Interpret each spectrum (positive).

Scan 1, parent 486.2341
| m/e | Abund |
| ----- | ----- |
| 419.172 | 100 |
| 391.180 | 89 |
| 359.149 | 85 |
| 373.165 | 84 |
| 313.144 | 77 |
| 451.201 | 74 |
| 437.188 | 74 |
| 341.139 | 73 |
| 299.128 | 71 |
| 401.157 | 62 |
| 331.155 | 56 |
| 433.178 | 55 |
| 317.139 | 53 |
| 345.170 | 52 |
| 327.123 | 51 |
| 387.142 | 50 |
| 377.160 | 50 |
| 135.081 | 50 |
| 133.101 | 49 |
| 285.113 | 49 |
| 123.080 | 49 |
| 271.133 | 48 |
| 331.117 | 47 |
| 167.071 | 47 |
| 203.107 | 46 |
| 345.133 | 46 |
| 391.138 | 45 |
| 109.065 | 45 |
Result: C23H36NO10+; most likely C23H32O10 as [M+NH4]+. No structure assigned. Observed at 7.5 min.

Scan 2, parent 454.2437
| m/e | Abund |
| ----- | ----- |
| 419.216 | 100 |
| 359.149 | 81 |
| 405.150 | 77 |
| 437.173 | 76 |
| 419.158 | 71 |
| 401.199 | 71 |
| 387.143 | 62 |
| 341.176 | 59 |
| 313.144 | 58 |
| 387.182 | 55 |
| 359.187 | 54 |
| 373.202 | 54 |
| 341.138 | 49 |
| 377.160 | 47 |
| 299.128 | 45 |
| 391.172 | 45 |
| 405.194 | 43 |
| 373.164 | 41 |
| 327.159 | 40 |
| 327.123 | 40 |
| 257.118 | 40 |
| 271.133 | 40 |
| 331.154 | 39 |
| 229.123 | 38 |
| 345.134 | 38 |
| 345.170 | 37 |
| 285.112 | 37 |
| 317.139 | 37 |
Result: C23H36NO8+; most likely C23H32O8 as [M+NH4]+. No structure assigned. Observed at 7.6 min.

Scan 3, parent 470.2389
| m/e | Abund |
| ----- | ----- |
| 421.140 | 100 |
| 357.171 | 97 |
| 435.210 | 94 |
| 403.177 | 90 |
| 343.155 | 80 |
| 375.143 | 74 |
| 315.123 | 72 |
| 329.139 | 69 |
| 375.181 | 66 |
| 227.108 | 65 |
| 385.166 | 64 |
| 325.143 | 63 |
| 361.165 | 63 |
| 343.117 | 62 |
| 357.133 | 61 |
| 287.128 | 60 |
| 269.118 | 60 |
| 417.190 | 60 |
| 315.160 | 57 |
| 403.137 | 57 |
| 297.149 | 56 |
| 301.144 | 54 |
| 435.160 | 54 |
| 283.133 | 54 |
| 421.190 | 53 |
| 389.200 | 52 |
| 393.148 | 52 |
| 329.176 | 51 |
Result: Ion formula C23H36NO9+; adduct and structure open. Observed at 7.5 min.

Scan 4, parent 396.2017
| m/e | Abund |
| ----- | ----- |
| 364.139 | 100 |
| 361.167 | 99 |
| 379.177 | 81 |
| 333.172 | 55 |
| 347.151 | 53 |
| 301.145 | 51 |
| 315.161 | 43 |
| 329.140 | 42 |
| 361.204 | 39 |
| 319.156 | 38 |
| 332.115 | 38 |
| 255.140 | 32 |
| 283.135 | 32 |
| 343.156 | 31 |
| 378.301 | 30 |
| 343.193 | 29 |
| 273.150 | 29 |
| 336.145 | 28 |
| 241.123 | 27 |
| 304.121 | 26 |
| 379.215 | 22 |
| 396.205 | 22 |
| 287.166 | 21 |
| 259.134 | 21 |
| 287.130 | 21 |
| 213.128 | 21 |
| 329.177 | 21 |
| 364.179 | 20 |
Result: Ion formula C20H30NO7+; adduct and structure open. A better scan would help confirm this. Observed at 7.7 min.

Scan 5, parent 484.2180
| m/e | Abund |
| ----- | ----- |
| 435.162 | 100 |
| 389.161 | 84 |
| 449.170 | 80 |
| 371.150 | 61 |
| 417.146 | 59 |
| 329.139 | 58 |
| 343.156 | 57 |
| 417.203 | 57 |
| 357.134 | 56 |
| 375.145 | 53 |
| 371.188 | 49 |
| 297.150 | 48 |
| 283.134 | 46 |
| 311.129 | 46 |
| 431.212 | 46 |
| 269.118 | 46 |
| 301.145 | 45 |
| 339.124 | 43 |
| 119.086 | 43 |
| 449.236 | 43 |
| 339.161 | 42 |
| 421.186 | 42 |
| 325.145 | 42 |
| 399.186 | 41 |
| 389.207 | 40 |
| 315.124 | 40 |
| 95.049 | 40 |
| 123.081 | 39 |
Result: C23H34NO10+; most likely C23H30O10 as [M+NH4]+. No structure assigned. Observed at 7.5 min.

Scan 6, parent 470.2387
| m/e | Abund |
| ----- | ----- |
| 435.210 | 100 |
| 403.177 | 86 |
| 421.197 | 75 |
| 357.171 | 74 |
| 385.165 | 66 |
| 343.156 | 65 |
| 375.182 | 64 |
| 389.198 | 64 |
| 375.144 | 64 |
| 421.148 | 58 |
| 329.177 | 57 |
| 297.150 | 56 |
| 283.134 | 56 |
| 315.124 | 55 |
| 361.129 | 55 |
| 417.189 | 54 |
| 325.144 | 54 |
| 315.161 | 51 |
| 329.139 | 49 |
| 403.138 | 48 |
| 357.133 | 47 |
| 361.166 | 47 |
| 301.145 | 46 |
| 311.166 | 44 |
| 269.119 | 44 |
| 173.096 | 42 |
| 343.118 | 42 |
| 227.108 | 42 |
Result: Ion formula C23H36NO9+; adduct and structure open. Observed at 7.6 min.

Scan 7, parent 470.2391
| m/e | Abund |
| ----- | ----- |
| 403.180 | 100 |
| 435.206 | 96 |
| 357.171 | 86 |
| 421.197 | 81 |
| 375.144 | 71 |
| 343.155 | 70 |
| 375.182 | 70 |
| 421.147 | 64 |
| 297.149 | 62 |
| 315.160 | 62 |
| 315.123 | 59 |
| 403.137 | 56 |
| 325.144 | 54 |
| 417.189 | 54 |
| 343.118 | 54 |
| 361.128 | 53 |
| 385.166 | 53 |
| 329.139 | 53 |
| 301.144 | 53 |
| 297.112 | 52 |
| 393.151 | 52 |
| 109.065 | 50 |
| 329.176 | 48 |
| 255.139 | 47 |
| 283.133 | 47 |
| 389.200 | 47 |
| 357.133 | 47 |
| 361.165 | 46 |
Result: C23H36NO9+; most likely C23H32O9 as [M+NH4]+. No structure assigned. Observed at 7.7 min.

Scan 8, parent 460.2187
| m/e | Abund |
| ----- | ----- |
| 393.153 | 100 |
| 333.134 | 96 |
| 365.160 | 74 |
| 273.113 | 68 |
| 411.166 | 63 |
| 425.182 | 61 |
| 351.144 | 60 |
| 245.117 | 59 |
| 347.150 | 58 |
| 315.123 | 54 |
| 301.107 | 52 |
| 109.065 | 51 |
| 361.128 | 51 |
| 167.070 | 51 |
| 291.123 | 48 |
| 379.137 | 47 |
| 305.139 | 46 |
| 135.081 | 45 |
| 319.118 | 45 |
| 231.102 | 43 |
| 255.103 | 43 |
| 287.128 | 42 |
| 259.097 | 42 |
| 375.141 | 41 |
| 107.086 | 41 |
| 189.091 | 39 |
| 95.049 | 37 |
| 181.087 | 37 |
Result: C21H34NO10+; most likely C21H30O10 as [M+NH4]+. No structure assigned. Observed at 7.6 min.
Fragment ions: m/z 95.049 C6H7O+; m/z 107.086 C8H11+; m/z 109.065 C7H9O+; m/z 135.081 C9H11O+; m/z 167.070 C9H11O3+; m/z 181.087 C10H13O3+; m/z 189.091 C12H13O2+; m/z 231.102 C14H15O3+; m/z 245.117 C15H17O3+; m/z 315.123 C18H19O5+; m/z 333.134 C18H21O6+; m/z 347.150 C19H23O6+; m/z 351.144 C18H23O7+; m/z 361.128 C19H21O7+ loss of C2H13NO3; m/z 365.160 C19H25O7+ loss of C2H9NO3; m/z 411.166 C20H27O9+ loss of CH7NO; m/z 425.182 C21H29O9+ loss of H2O + NH3

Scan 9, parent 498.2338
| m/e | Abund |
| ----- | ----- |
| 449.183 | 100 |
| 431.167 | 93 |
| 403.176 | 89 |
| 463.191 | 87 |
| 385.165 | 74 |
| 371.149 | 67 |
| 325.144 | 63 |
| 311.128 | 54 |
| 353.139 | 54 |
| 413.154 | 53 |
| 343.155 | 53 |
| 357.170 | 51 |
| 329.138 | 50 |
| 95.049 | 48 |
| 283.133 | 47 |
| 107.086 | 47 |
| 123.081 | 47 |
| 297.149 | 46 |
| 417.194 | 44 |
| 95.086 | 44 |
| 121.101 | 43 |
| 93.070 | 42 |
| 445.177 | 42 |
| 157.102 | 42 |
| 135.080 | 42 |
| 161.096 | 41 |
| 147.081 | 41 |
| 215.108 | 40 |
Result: C24H36NO10+; most likely C24H32O10 as [M+NH4]+. No structure assigned. Observed at 7.6 min.
Fragment ions: m/z 93.070 C7H9+; m/z 95.049 C6H7O+; m/z 95.086 C7H11+; m/z 107.086 C8H11+; m/z 121.101 C9H13+; m/z 123.081 C8H11O+; m/z 135.080 C9H11O+; m/z 147.081 C10H11O+; m/z 157.102 C12H13+; m/z 161.096 C11H13O+; m/z 215.108 C14H15O2+; m/z 353.139 C21H21O5+; m/z 357.170 C21H25O5+; m/z 371.149 C21H23O6+; m/z 385.165 C22H25O6+; m/z 403.176 C22H27O7+ loss of C2H9NO3

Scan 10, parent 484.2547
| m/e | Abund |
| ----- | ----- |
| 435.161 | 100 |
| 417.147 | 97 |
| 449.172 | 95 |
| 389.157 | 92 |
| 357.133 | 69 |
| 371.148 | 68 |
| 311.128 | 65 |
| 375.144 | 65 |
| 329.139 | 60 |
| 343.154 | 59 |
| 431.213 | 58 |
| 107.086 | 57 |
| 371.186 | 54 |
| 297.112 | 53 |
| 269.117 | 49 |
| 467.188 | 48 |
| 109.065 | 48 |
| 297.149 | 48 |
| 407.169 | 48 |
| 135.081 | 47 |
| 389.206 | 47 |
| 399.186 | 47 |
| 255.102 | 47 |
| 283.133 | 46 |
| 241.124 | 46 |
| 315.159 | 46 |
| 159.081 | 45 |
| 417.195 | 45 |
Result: Ion formula C24H38NO9+; adduct and structure open. Observed at 7.6 min.

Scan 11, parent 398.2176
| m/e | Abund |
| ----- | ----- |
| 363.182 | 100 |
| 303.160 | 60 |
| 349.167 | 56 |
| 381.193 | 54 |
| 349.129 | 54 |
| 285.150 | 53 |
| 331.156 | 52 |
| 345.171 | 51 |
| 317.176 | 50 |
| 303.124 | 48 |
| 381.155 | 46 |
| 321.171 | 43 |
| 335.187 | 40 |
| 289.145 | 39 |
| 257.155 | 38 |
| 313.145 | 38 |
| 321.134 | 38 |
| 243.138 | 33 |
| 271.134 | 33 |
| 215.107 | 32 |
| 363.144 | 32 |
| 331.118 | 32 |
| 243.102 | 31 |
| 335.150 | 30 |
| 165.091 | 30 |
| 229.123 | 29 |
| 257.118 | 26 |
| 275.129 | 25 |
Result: C20H32NO7+; most likely C20H28O7 as [M+NH4]+. No structure assigned. Observed at 7.7 min.

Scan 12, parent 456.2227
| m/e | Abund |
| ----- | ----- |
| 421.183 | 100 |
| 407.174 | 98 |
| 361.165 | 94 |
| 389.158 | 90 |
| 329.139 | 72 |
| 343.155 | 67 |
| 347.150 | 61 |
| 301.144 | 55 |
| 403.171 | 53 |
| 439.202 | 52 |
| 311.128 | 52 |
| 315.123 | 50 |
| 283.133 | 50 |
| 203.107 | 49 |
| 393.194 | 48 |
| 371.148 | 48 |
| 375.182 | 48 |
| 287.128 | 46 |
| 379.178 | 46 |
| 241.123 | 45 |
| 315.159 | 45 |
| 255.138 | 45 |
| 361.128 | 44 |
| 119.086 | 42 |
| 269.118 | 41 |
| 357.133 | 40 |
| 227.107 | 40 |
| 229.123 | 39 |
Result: C22H34NO9+; most likely C22H30O9 as [M+NH4]+. No structure assigned. Observed at 7.6 min.
Fragment ions: m/z 119.086 C9H11+; m/z 203.107 C13H15O2+; m/z 227.107 C15H15O2+; m/z 229.123 C15H17O2+; m/z 241.123 C16H17O2+; m/z 311.128 C19H19O4+; m/z 315.159 C19H23O4+; m/z 329.139 C19H21O5+; m/z 343.155 C20H23O5+; m/z 347.150 C19H23O6+; m/z 357.133 C20H21O6+ loss of C2H13NO3; m/z 361.128 C19H21O7+ loss of C3H13NO2; m/z 361.165 C20H25O6+ loss of C2H9NO3; m/z 371.148 C21H23O6+ loss of CH11NO3; m/z 375.182 C21H27O6+ loss of CH7NO3

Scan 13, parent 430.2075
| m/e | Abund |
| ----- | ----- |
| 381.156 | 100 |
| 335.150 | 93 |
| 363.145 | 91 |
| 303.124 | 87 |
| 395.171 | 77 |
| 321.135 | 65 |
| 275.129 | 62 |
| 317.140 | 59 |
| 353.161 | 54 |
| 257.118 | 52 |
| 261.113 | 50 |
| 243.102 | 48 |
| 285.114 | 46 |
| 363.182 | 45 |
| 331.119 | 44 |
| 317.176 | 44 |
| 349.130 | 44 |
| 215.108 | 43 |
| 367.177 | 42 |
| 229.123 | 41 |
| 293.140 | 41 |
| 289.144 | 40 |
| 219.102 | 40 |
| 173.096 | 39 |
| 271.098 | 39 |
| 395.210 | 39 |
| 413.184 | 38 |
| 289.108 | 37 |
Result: C20H32NO9+; most likely C20H28O9 as [M+NH4]+. No structure assigned. Observed at 7.6 min.

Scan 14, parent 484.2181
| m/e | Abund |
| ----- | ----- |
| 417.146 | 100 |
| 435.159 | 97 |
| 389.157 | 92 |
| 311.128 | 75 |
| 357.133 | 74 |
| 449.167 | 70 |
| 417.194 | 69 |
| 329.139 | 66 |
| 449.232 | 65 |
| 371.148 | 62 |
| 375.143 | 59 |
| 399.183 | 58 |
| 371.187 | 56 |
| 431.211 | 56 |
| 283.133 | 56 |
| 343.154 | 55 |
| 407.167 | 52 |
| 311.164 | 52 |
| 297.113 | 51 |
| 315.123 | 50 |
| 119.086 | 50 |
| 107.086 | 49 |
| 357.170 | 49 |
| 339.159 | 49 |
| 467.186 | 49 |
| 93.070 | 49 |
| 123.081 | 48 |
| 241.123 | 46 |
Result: C23H34NO10+; most likely C23H30O10 as [M+NH4]+. No structure assigned. Observed at 7.6 min.

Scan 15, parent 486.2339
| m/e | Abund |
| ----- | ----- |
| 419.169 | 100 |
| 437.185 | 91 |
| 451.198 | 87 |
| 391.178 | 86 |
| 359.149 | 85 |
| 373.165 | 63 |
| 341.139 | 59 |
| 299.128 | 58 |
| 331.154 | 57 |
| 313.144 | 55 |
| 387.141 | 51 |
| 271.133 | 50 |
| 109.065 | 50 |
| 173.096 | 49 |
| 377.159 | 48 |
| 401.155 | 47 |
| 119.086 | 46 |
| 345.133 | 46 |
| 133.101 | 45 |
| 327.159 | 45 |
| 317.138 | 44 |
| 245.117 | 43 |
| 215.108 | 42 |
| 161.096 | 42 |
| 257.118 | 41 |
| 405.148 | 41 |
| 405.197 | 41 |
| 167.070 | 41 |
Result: C23H36NO10+; most likely C23H32O10 as [M+NH4]+. No structure assigned. Observed at 7.7 min.
Fragment ions: m/z 109.065 C7H9O+; m/z 119.086 C9H11+; m/z 133.101 C10H13+; m/z 161.096 C11H13O+; m/z 167.070 C9H11O3+; m/z 173.096 C12H13O+; m/z 215.108 C14H15O2+; m/z 245.117 C15H17O3+; m/z 257.118 C16H17O3+; m/z 327.159 C20H23O4+; m/z 341.139 C20H21O5+; m/z 359.149 C20H23O6+; m/z 373.165 C21H25O6+; m/z 377.159 C20H25O7+

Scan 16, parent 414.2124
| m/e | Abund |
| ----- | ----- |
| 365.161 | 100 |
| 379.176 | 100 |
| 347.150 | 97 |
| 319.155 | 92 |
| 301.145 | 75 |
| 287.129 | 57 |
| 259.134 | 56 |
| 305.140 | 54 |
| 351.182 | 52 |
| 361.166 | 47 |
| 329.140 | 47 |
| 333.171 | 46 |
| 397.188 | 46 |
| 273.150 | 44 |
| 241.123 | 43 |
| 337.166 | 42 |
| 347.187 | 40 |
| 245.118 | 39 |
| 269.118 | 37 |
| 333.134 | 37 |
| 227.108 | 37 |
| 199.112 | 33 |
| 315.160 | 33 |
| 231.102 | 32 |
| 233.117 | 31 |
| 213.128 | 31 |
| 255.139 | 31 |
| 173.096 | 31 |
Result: C20H32NO8+; most likely C20H28O8 as [M+NH4]+. No structure assigned. Observed at 7.7 min.

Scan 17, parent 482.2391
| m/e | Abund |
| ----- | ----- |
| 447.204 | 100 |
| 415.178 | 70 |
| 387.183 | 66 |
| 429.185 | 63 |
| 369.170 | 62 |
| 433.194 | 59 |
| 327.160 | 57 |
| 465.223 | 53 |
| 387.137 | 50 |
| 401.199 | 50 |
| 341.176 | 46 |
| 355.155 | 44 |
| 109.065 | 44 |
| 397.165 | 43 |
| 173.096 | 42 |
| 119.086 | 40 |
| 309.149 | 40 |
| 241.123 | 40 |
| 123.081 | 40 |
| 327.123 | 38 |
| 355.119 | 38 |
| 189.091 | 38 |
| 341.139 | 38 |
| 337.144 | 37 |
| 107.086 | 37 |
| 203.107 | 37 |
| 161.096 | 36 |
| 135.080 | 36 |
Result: C24H36NO9+; most likely C24H32O9 as [M+NH4]+. No structure assigned. Observed at 7.5 min.
Fragment ions: m/z 107.086 C8H11+; m/z 109.065 C7H9O+; m/z 119.086 C9H11+; m/z 123.081 C8H11O+; m/z 135.080 C9H11O+; m/z 161.096 C11H13O+; m/z 173.096 C12H13O+; m/z 189.091 C12H13O2+; m/z 203.107 C13H15O2+; m/z 241.123 C16H17O2+; m/z 337.144 C21H21O4+; m/z 341.176 C21H25O4+; m/z 355.155 C21H23O5+; m/z 369.170 C22H25O5+; m/z 397.165 C23H25O6+ loss of CH11NO3

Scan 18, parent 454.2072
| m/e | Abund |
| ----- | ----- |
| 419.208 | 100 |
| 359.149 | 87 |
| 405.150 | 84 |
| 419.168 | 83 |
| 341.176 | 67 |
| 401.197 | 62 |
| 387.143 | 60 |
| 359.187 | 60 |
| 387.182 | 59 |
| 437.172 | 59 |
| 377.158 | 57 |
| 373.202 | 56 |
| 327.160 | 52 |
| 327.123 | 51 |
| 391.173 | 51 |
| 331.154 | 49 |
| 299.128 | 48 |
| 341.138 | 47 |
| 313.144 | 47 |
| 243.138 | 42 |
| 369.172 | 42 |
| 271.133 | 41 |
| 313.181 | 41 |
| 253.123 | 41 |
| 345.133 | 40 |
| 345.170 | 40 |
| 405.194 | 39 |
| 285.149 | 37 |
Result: C22H32NO9+; most likely C22H28O9 as [M+NH4]+. No structure assigned. Observed at 7.6 min.
Fragment ions: m/z 243.138 C16H19O2+; m/z 271.133 C17H19O3+; m/z 285.149 C18H21O3+; m/z 313.144 C19H21O4+; m/z 313.181 C20H25O3+; m/z 327.123 C19H19O5+; m/z 327.160 C20H23O4+; m/z 331.154 C19H23O5+; m/z 341.138 C20H21O5+; m/z 341.176 C21H25O4+; m/z 345.133 C19H21O6+; m/z 345.170 C20H25O5+; m/z 359.149 C20H23O6+ loss of C2H9NO3; m/z 387.143 C21H23O7+ loss of CH9NO2

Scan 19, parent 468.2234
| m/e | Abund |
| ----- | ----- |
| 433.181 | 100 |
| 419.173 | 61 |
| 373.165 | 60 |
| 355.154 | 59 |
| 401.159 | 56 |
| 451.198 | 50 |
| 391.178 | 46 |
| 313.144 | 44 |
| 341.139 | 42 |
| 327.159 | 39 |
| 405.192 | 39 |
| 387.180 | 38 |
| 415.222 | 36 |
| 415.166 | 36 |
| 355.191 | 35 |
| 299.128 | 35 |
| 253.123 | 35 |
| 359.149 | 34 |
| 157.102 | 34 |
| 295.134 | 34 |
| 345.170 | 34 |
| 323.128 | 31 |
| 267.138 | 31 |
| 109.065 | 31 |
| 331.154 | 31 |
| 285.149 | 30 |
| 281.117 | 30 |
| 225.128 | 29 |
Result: Ion formula C23H34NO9+; adduct and structure open. Observed at 7.5 min.
Fragment ions: m/z 109.065 C7H9O+; m/z 157.102 C12H13+; m/z 225.128 C16H17O+; m/z 253.123 C17H17O2+; m/z 285.149 C18H21O3+; m/z 323.128 C20H19O4+; m/z 327.159 C20H23O4+; m/z 331.154 C19H23O5+; m/z 341.139 C20H21O5+; m/z 345.170 C20H25O5+; m/z 355.154 C21H23O5+; m/z 355.191 C22H27O4+; m/z 359.149 C20H23O6+; m/z 373.165 C21H25O6+ loss of C2H9NO3; m/z 387.180 C22H27O6+ loss of CH7NO3; m/z 415.222 C20H33NO8+•

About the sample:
Source given for the study: environmental samples
Instrument: Q Exactive
Study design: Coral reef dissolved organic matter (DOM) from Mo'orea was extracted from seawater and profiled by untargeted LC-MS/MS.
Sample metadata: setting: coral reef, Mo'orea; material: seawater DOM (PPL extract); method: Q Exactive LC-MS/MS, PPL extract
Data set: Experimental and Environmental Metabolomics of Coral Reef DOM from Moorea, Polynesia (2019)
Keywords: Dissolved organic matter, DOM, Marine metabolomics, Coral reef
